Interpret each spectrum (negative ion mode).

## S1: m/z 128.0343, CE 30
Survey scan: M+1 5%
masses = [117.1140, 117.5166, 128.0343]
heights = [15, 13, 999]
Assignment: Ion formula probably C5H6NO3-. A better scan would help confirm this. Retention time: 543 s.

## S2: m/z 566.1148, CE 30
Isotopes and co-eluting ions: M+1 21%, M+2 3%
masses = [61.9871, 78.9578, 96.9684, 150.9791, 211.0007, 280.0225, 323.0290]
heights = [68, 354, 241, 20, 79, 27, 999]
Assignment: Tentative formulas, best first: C16H30N3O15P2- (score 0.28, explains 97%). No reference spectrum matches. Retention time: 544 s.

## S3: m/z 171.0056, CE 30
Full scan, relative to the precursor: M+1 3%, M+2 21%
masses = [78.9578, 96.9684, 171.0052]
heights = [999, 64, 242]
ann = ["O3P-", "H2O4P-", "C3H8O6P- precursor"]
Assignment: Tentatively Glycerol 3-phosphate, O=P(O)(O)OCC(O)CO (C3H9O6P, [M-H]-). Estimated probability 0.53. Retention time: 537 s.
Candidates for C3H9O6P [M-H]-, with the chance of each: Glycerol 3-phosphate, O=P(O)(O)OCC(O)CO: 0.53 | Glycerol 2-phosphate, O=P(O)(O)OC(CO)CO: 0.23 | not listed: 0.24

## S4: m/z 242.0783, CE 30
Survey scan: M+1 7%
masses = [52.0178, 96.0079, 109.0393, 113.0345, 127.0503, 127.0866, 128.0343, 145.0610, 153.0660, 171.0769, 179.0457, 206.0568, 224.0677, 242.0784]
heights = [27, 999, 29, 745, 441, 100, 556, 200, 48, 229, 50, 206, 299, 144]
ann = ["", "C4H2NO2-", "", "C4H5N2O2- from *NC(CC#N)C(=O)O", "C5H7N2O2-", "C6H11N2O-", "C5H6NO3- from *C(=O)CCC(N)C(=O)O", "C5H9N2O3-", "C7H9N2O2-", "C7H11N2O3-", "C8H7N2O3-", "C9H8N3O3-", "C9H10N3O4-", "C9H12N3O5- precursor"]
Assignment: Likely gamma-Glutamyl-beta-cyanoalanine, N#CCC(NC(=O)CCC(N)C(=O)O)C(=O)O (C9H13N3O5, [M-H]-). Estimated probability 0.81. Retention time: 542 s.
Candidates for C9H13N3O5 [M-H]-, with the chance of each: gamma-Glutamyl-beta-cyanoalanine, N#CCC(NC(=O)CCC(N)C(=O)O)C(=O)O: 0.81 | not listed: 0.19

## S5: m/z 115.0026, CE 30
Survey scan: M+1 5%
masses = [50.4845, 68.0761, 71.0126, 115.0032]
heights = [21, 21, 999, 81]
ann = ["", "", "C3H3O2-", "C4H3O4- precursor"]
Assignment: Likely formula C4H4O4 ([M-H]-, ion C4H3O4-). A better scan would help confirm this. Estimated probability 0.71. Retention time: 541 s.
Candidates for C4H4O4 [M-H]-, with the chance of each: Fumaric acid, O=C(O)C=CC(=O)O: 0.33 | 3-hydroxy-4-oxobut-2-enoic acid, O=CC(O)=CC(=O)O: 0.03 | not listed: 0.64

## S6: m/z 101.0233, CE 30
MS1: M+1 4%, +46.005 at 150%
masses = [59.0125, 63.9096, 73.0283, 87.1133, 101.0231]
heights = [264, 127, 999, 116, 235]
ann = ["C2H3O2-", "", "C3H5O2-", "", "C4H5O3- precursor"]
Assignment: Ion formula probably C4H5O3-. May be an in-source fragment. Estimated probability 0.89. Retention time: 540 s.

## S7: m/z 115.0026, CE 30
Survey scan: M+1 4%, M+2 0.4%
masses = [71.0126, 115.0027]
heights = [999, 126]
ann = ["C3H3O2-", "C4H3O4- precursor"]
Assignment: Likely formula C4H4O4 ([M-H]-, ion C4H3O4-). A better scan would help confirm this. Estimated probability 0.82. Retention time: 537 s.
Candidates for C4H4O4 [M-H]-, with the chance of each: Fumaric acid, O=C(O)C=CC(=O)O: 0.33 | 3-hydroxy-4-oxobut-2-enoic acid, O=CC(O)=CC(=O)O: 0.03 | not listed: 0.64

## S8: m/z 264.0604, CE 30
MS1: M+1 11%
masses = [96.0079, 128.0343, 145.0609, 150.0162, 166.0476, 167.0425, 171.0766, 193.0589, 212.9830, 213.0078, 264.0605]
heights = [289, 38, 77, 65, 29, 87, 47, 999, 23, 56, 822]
ann = ["C4H2NO2-", "", "", "C5H5NNaO3-", "", "C5H8N2NaO3-", "C7H11N2O3-", "", "", "", "C9H11N3NaO5- precursor"]
Assignment: Likely gamma-Glutamyl-beta-cyanoalanine, N#CCC(NC(=O)CCC(N)C(=O)O)C(=O)O (C9H13N3O5, [M+Na-2H]-). Class: Carboxylic acids and derivatives. This ion alone may not settle the call. Estimated probability 0.76. Retention time: 543 s.

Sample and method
Organism: Arabidopsis thaliana
Acquired on: Thermo Q Exactive HF hybrid Orbitrap
Material: plant tissue
Method: HILIC amide, negative mode
Title: Arabidopsis Nit1 knockout metabolomics
